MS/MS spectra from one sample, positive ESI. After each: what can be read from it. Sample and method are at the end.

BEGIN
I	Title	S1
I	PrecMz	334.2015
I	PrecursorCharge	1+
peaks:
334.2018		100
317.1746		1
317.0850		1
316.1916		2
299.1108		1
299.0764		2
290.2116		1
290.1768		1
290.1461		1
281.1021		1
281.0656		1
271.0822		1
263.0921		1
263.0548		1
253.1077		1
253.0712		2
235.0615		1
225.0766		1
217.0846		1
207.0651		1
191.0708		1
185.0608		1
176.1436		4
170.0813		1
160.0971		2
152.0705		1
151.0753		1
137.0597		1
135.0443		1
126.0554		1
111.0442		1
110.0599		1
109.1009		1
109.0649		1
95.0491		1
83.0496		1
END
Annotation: Composition C19H28NO4+; not identified further. This scan alone may not settle the call. Observed at 0.8 min.
Peak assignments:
m/z 83.0496 C5H7O+
m/z 95.0491 C6H7O+
m/z 109.0649 C7H9O+
m/z 109.1009 C8H13+
m/z 110.0599 C6H8NO+
m/z 111.0442 C6H7O2+
m/z 126.0554 C6H8NO2+
m/z 135.0443 C8H7O2+
m/z 137.0597 C8H9O2+
m/z 151.0753 C9H11O2+
m/z 152.0705 C8H10NO2+
m/z 160.0971 C7H14NO3+
m/z 170.0813 C8H12NO3+
m/z 176.1436 C12H18N+
m/z 191.0708 C11H11O3+
m/z 207.0651 C11H11O4+
m/z 290.2116 C18H28NO2+
m/z 316.1916 C19H26NO3+
m/z 317.1746 C19H25O4+
m/z 334.2018 C19H28NO4+ precursor

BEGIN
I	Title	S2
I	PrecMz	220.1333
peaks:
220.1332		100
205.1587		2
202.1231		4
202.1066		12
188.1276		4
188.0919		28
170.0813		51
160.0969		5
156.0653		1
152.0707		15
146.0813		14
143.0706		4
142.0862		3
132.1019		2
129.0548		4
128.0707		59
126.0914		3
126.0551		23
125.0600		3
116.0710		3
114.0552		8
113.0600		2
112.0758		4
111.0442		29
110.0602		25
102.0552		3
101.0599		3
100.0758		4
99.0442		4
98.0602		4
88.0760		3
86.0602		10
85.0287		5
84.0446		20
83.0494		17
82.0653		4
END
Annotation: Ion C13H18NO2+, likely [M+H]+ of C13H17NO2; structure open. Observed at 1.2 min.
Peak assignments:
m/z 82.0653 C5H8N+
m/z 83.0494 C5H7O+
m/z 84.0446 C4H6NO+
m/z 85.0287 C4H5O2+
m/z 86.0602 C4H8NO+
m/z 88.0760 C4H10NO+
m/z 98.0602 C5H8NO+
m/z 99.0442 C5H7O2+
m/z 100.0758 C5H10NO+
m/z 101.0599 C5H9O2+
m/z 102.0552 C4H8NO2+
m/z 110.0602 C6H8NO+
m/z 111.0442 C6H7O2+
m/z 112.0758 C6H10NO+
m/z 114.0552 C5H8NO2+
m/z 116.0710 C5H10NO2+
m/z 125.0600 C7H9O2+
m/z 126.0551 C6H8NO2+
m/z 126.0914 C7H12NO+
m/z 128.0707 C6H10NO2+
m/z 142.0862 C7H12NO2+
m/z 152.0707 C8H10NO2+
m/z 202.1231 C13H16NO+
m/z 220.1332 C13H18NO2+ precursor

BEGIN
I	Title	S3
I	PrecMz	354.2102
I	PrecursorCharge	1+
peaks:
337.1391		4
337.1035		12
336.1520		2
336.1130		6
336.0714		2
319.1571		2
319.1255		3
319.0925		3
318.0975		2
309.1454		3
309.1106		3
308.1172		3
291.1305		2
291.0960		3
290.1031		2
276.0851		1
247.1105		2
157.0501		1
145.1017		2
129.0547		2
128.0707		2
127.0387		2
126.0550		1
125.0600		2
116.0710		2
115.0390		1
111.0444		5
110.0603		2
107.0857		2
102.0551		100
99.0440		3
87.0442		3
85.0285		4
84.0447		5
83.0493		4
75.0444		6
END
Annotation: Candidate ion formulas, none certain: C19H32NO3S+ (score 0.49, explains 55%). Low-mass fragments fit 102.0551 C4H8NO2+, 75.0444 C3H7O2+. Observed at 1.2 min.

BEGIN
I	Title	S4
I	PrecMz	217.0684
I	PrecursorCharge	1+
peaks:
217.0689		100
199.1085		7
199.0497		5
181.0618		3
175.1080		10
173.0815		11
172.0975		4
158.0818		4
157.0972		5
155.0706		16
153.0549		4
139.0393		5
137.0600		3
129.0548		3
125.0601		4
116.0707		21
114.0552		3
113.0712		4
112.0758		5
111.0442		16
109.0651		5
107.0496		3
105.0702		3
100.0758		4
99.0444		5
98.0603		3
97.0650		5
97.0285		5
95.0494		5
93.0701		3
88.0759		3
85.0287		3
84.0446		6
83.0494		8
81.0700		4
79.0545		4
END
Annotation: Low-mass fragments fit 114.0552 C5H8NO2+, 113.0712 C5H9N2O+, 112.0758 C6H10NO+, 107.0496 C7H7O+, 105.0702 C8H9+, 98.0603 C5H8NO+, 93.0701 C7H9+, 84.0446 C4H6NO+, 79.0545 C6H7+. Observed at 0.9 min.

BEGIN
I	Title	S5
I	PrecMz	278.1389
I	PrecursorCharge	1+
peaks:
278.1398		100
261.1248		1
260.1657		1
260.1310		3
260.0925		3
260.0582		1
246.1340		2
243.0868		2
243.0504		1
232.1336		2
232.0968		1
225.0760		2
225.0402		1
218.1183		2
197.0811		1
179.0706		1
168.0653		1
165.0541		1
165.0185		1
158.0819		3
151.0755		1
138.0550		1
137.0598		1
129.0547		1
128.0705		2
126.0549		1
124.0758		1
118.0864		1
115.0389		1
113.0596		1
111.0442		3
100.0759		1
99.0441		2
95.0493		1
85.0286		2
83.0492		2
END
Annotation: Ion C15H20NO4+, likely [M+H]+ of C15H19NO4; structure open. Observed at 1.1 min.
Peak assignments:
m/z 83.0492 C5H7O+
m/z 85.0286 C4H5O2+
m/z 95.0493 C6H7O+
m/z 99.0441 C5H7O2+
m/z 100.0759 C5H10NO+
m/z 111.0442 C6H7O2+
m/z 113.0596 C6H9O2+
m/z 115.0389 C5H7O3+
m/z 118.0864 C5H12NO2+
m/z 124.0758 C7H10NO+
m/z 126.0549 C6H8NO2+
m/z 128.0705 C6H10NO2+
m/z 129.0547 C6H9O3+
m/z 137.0598 C8H9O2+
m/z 138.0550 C7H8NO2+
m/z 151.0755 C9H11O2+
m/z 158.0819 C7H12NO3+
m/z 165.0185 C8H5O4+
m/z 165.0541 C9H9O3+
m/z 168.0653 C8H10NO3+
m/z 179.0706 C10H11O3+
m/z 197.0811 C10H13O4+
m/z 218.1183 C13H16NO2+
m/z 232.0968 C13H14NO3+
m/z 232.1336 C14H18NO2+
m/z 278.1398 C15H20NO4+ precursor

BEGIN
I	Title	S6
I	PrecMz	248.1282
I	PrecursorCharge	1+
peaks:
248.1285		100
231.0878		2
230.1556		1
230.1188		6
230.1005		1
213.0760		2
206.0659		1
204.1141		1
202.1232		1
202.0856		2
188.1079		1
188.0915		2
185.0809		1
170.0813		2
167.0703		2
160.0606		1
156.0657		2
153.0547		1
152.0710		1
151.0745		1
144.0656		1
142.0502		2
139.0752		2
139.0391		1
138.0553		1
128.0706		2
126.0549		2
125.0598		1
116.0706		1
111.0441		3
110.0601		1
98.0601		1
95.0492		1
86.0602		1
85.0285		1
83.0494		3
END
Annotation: Best ion formula, uncertain: C14H18NO3+. This scan alone may not settle the call. Observed at 1.0 min.
Peak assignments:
m/z 83.0494 C5H7O+
m/z 85.0285 C4H5O2+
m/z 86.0602 C4H8NO+
m/z 95.0492 C6H7O+
m/z 98.0601 C5H8NO+
m/z 110.0601 C6H8NO+
m/z 111.0441 C6H7O2+
m/z 116.0706 C5H10NO2+
m/z 125.0598 C7H9O2+
m/z 126.0549 C6H8NO2+
m/z 128.0706 C6H10NO2+
m/z 138.0553 C7H8NO2+
m/z 139.0391 C7H7O3+
m/z 139.0752 C8H11O2+
m/z 142.0502 C6H8NO3+
m/z 144.0656 C6H10NO3+
m/z 152.0710 C8H10NO2+
m/z 153.0547 C8H9O3+
m/z 156.0657 C7H10NO3+
m/z 167.0703 C9H11O3+
m/z 170.0813 C8H12NO3+
m/z 188.1079 C12H14NO+
m/z 202.0856 C12H12NO2+
m/z 202.1232 C13H16NO+
m/z 204.1141 C13H16O2+•
m/z 230.1188 C14H16NO2+
m/z 248.1285 C14H18NO3+ precursor

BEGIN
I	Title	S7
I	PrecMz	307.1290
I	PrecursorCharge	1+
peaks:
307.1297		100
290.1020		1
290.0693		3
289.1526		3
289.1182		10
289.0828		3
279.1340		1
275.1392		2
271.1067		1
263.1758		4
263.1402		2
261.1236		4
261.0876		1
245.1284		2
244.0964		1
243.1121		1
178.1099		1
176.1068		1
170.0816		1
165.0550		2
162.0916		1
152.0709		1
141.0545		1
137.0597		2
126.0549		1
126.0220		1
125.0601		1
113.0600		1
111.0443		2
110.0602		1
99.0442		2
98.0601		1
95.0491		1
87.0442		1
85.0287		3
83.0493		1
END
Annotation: Best ion formula, uncertain: C15H19N2O5+. Observed at 1.1 min.
Peak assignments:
m/z 83.0493 C5H7O+
m/z 85.0287 C4H5O2+
m/z 87.0442 C4H7O2+
m/z 95.0491 C6H7O+
m/z 98.0601 C5H8NO+
m/z 99.0442 C5H7O2+
m/z 110.0602 C6H8NO+
m/z 111.0443 C6H7O2+
m/z 113.0600 C6H9O2+
m/z 125.0601 C7H9O2+
m/z 126.0549 C6H8NO2+
m/z 137.0597 C8H9O2+
m/z 141.0545 C7H9O3+
m/z 152.0709 C8H10NO2+
m/z 162.0916 C10H12NO+
m/z 165.0550 C9H9O3+
m/z 170.0816 C8H12NO3+
m/z 176.1068 C11H14NO+
m/z 178.1099 C10H14N2O+•
m/z 243.1121 C14H15N2O2+
m/z 244.0964 C14H14NO3+
m/z 245.1284 C14H17N2O2+
m/z 261.0876 C13H13N2O4+
m/z 261.1236 C14H17N2O3+
m/z 263.1402 C14H19N2O3+
m/z 279.1340 C14H19N2O4+
m/z 289.1182 C15H17N2O4+
m/z 290.1020 C15H16NO5+
m/z 307.1297 C15H19N2O5+ precursor

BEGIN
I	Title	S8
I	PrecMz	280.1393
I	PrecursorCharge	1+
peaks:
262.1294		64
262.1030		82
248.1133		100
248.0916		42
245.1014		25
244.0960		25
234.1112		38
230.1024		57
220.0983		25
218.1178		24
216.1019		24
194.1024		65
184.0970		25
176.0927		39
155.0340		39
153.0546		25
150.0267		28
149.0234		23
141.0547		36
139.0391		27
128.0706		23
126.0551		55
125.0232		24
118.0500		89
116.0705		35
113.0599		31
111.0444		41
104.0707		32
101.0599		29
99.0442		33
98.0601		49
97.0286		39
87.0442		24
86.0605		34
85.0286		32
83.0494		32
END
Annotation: Ion C11H22NO7+, likely [M+H]+ of C11H21NO7; structure open. Observed at 1.0 min.
Peak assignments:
m/z 83.0494 C5H7O+
m/z 85.0286 C4H5O2+
m/z 86.0605 C4H8NO+
m/z 87.0442 C4H7O2+
m/z 97.0286 C5H5O2+
m/z 98.0601 C5H8NO+
m/z 99.0442 C5H7O2+
m/z 101.0599 C5H9O2+
m/z 104.0707 C4H10NO2+
m/z 111.0444 C6H7O2+
m/z 113.0599 C6H9O2+
m/z 116.0705 C5H10NO2+
m/z 118.0500 C4H8NO3+
m/z 125.0232 C6H5O3+
m/z 126.0551 C6H8NO2+
m/z 128.0706 C6H10NO2+
m/z 139.0391 C7H7O3+
m/z 141.0547 C7H9O3+
m/z 149.0234 C8H5O3+
m/z 153.0546 C8H9O3+
m/z 176.0927 C7H14NO4+
m/z 184.0970 C9H14NO3+
m/z 194.1024 C7H16NO5+
m/z 230.1024 C10H16NO5+
m/z 245.1014 C11H17O6+
m/z 248.1133 C10H18NO6+
m/z 262.1294 C11H20NO6+

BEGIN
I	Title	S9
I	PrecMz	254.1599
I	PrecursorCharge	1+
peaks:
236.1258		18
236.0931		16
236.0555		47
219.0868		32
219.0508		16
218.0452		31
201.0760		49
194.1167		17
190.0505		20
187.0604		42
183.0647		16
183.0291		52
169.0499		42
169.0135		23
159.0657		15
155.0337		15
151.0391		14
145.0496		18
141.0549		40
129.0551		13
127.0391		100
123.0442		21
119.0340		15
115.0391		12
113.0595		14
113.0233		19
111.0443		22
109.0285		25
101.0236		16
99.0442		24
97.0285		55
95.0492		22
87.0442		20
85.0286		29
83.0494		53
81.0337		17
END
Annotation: Best ion formula, uncertain: C10H24NO6+. The call may need more than this one scan. Observed at 0.9 min.
Peak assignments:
m/z 81.0337 C5H5O+
m/z 83.0494 C5H7O+
m/z 85.0286 C4H5O2+
m/z 87.0442 C4H7O2+
m/z 95.0492 C6H7O+
m/z 97.0285 C5H5O2+
m/z 99.0442 C5H7O2+
m/z 101.0236 C4H5O3+
m/z 109.0285 C6H5O2+
m/z 111.0443 C6H7O2+
m/z 113.0233 C5H5O3+
m/z 113.0595 C6H9O2+
m/z 115.0391 C5H7O3+
m/z 119.0340 C4H7O4+
m/z 123.0442 C7H7O2+
m/z 127.0391 C6H7O3+
m/z 129.0551 C6H9O3+
m/z 141.0549 C7H9O3+
m/z 159.0657 C7H11O4+
Chance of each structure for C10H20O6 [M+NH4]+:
0.10 2-[2-(2-methoxyethoxy)ethoxy]ethyl 2-methoxyacetate, COCCOCCOCCOC(=O)COC
0.08 methyl 2-[2-[2-(2-methoxyethoxy)ethoxy]ethoxy]acetate, COCCOCCOCCOCC(=O)OC
0.08 COCCOCCOCCOC(=O)C(C)O (in silico)
0.74 not listed

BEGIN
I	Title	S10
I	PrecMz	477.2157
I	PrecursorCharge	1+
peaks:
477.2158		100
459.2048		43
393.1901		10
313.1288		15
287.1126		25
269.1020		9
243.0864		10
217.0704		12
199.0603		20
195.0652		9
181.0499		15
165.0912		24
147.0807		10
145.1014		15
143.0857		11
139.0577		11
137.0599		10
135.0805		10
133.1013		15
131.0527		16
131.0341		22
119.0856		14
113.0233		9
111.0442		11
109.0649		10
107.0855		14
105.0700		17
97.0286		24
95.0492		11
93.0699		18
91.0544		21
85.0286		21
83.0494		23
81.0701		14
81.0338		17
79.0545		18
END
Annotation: Candidate ion formulas, none certain: C22H37O9S+ (score 0.34, explains 100%). Mass differences fit H2O to 459.2048. Low-mass fragments fit 165.0912 C10H13O2+, 145.1014 C11H13+, 143.0857 C11H11+, 137.0599 C8H9O2+, 135.0805 C9H11O+, 131.0341 C5H7O4+, 119.0856 C9H11+, 113.0233 C5H5O3+, 111.0442 C6H7O2+, 109.0649 C7H9O+, 107.0855 C8H11+, 105.0700 C8H9+, 97.0286 C5H5O2+, 95.0492 C6H7O+, 93.0699 C7H9+, 91.0544 C7H7+, 85.0286 C4H5O2+, 83.0494 C5H7O+, 81.0701 C6H9+, 81.0338 C5H5O+, 79.0545 C6H7+. Observed at 0.9 min.

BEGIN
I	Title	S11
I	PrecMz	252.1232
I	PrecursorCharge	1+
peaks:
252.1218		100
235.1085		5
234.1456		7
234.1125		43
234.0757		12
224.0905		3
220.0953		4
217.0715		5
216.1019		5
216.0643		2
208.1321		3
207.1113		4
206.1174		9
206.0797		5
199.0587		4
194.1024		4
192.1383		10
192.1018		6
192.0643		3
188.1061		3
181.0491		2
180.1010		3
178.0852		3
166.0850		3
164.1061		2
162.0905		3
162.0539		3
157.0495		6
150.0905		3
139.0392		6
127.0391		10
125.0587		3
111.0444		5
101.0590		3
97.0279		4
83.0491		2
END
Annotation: Ion C13H18NO4+, likely [M+H]+ of C13H17NO4; structure open. Observed at 1.2 min.
Peak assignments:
m/z 83.0491 C5H7O+
m/z 97.0279 C5H5O2+
m/z 101.0590 C5H9O2+
m/z 111.0444 C6H7O2+
m/z 127.0391 C6H7O3+
m/z 139.0392 C7H7O3+
m/z 150.0905 C9H12NO+
m/z 157.0495 C7H9O4+
m/z 181.0491 C9H9O4+
m/z 192.1018 C11H14NO2+
m/z 206.1174 C12H16NO2+
m/z 216.1019 C13H14NO2+
m/z 234.1125 C13H16NO3+
m/z 252.1218 C13H18NO4+ precursor

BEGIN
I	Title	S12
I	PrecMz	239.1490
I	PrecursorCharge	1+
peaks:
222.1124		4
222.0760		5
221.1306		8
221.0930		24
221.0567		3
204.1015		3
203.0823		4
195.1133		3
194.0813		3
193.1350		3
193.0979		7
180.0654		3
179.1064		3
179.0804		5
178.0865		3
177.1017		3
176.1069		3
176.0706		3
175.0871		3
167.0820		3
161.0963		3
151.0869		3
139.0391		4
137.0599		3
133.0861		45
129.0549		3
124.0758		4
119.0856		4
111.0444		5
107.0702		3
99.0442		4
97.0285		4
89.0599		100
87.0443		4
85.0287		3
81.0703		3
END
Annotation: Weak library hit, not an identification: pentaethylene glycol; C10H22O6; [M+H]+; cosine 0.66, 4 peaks. Candidate ion formulas, none certain: C10H23O6+ (score 0.47, explains 50%). Low-mass fragments fit 89.0599 C4H9O2+. Observed at 1.0 min.

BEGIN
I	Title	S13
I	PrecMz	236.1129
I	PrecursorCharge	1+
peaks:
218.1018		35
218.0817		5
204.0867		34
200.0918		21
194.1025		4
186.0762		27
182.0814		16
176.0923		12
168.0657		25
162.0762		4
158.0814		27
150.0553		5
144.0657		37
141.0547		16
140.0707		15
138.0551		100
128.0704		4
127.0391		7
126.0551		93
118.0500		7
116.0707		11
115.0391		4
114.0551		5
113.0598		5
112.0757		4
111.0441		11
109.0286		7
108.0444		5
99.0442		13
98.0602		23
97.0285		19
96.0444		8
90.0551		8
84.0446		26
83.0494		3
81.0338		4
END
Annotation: Likely Methyl 2-acetamido-2-deoxy-glucopyranoside, COC1OC(CO)C(O)C(O)C1NC(C)=O or a close isomer (C9H17NO6, [M+H]+). Likely class: Organooxygen compounds. Observed at 0.9 min.
Peak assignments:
m/z 84.0446 C4H6NO+
m/z 90.0551 C3H8NO2+
m/z 96.0444 C5H6NO+
m/z 97.0285 C5H5O2+
m/z 98.0602 C5H8NO+
m/z 99.0442 C5H7O2+
m/z 108.0444 C6H6NO+
m/z 109.0286 C6H5O2+
m/z 111.0441 C6H7O2+
m/z 113.0598 C6H9O2+
m/z 114.0551 C5H8NO2+
m/z 116.0707 C5H10NO2+
m/z 118.0500 C4H8NO3+
m/z 126.0551 C6H8NO2+
m/z 127.0391 C6H7O3+
m/z 138.0551 C7H8NO2+
m/z 140.0707 C7H10NO2+
m/z 141.0547 C7H9O3+
m/z 144.0657 C6H10NO3+
m/z 150.0553 C8H8NO2+
m/z 158.0814 C7H12NO3+
m/z 168.0657 C8H10NO3+
m/z 176.0923 C7H14NO4+
m/z 182.0814 C9H12NO3+
m/z 186.0762 C8H12NO4+
m/z 194.1025 C7H16NO5+
m/z 200.0918 C9H14NO4+
m/z 204.0867 C8H14NO5+
m/z 218.1018 C9H16NO5+

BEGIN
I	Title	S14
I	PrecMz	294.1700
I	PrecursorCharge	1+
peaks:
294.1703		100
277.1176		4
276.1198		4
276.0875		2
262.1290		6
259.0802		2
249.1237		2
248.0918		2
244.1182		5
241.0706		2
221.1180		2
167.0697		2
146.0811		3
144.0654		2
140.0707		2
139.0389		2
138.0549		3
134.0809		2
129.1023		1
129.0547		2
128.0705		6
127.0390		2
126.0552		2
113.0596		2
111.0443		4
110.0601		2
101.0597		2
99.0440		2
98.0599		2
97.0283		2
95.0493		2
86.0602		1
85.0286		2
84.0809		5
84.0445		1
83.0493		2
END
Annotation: Best ion formula, uncertain: C16H24NO4+. Observed at 1.1 min.
Peak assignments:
m/z 83.0493 C5H7O+
m/z 84.0445 C4H6NO+
m/z 84.0809 C5H10N+
m/z 85.0286 C4H5O2+
m/z 86.0602 C4H8NO+
m/z 95.0493 C6H7O+
m/z 97.0283 C5H5O2+
m/z 98.0599 C5H8NO+
m/z 99.0440 C5H7O2+
m/z 101.0597 C5H9O2+
m/z 110.0601 C6H8NO+
m/z 111.0443 C6H7O2+
m/z 113.0596 C6H9O2+
m/z 126.0552 C6H8NO2+
m/z 127.0390 C6H7O3+
m/z 128.0705 C6H10NO2+
m/z 129.0547 C6H9O3+
m/z 134.0809 C5H12NO3+
m/z 138.0549 C7H8NO2+
m/z 139.0389 C7H7O3+
m/z 140.0707 C7H10NO2+
m/z 144.0654 C6H10NO3+
m/z 146.0811 C6H12NO3+
m/z 167.0697 C9H11O3+
m/z 221.1180 C13H17O3+
m/z 294.1703 C16H24NO4+ precursor

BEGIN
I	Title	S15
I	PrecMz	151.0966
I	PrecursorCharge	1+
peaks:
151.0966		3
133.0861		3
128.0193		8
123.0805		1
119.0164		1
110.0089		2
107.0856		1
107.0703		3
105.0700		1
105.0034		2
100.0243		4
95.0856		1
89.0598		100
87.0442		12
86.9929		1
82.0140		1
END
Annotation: Likely Triethylene glycol, OCCOCCOCCO (C6H14O4, [M+H]+). Likely class: Organooxygen compounds. Observed at 1.1 min.
Peak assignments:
m/z 87.0442 C4H7O2+
m/z 89.0598 C4H9O2+ (*CCOCCO)
m/z 151.0966 C6H15O4+ precursor
Chance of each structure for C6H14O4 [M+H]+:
0.80 Triethylene glycol, OCCOCCOCCO
0.20 not listed

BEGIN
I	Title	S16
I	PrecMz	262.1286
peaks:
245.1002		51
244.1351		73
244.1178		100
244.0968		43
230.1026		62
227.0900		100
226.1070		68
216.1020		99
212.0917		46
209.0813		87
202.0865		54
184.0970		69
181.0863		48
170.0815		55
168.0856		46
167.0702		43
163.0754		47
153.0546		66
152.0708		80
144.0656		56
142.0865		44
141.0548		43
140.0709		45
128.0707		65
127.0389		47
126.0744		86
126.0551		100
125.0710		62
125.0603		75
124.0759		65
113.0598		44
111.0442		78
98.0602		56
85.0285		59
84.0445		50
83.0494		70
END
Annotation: Best ion formula, uncertain: C11H20NO6+. The call may need more than this one scan. Observed at 1.1 min.
Peak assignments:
m/z 83.0494 C5H7O+
m/z 84.0445 C4H6NO+
m/z 85.0285 C4H5O2+
m/z 98.0602 C5H8NO+
m/z 111.0442 C6H7O2+
m/z 113.0598 C6H9O2+
m/z 124.0759 C7H10NO+
m/z 125.0603 C7H9O2+
m/z 126.0551 C6H8NO2+
m/z 127.0389 C6H7O3+
m/z 128.0707 C6H10NO2+
m/z 140.0709 C7H10NO2+
m/z 141.0548 C7H9O3+
m/z 142.0865 C7H12NO2+
m/z 144.0656 C6H10NO3+
m/z 152.0708 C8H10NO2+
m/z 153.0546 C8H9O3+
m/z 163.0754 C10H11O2+
m/z 167.0702 C9H11O3+
m/z 170.0815 C8H12NO3+
m/z 181.0863 C10H13O3+
m/z 184.0970 C9H14NO3+
m/z 209.0813 C11H13O4+
m/z 212.0917 C10H14NO4+
m/z 226.1070 C11H16NO4+
m/z 230.1026 C10H16NO5+
m/z 244.1178 C11H18NO5+

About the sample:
Source given for the study: Ocean Environmental Samples
Instrument: Q Exactive
Study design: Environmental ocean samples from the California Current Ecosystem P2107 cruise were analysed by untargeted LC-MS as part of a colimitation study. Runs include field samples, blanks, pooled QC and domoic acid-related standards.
Method: Q Exactive
Title: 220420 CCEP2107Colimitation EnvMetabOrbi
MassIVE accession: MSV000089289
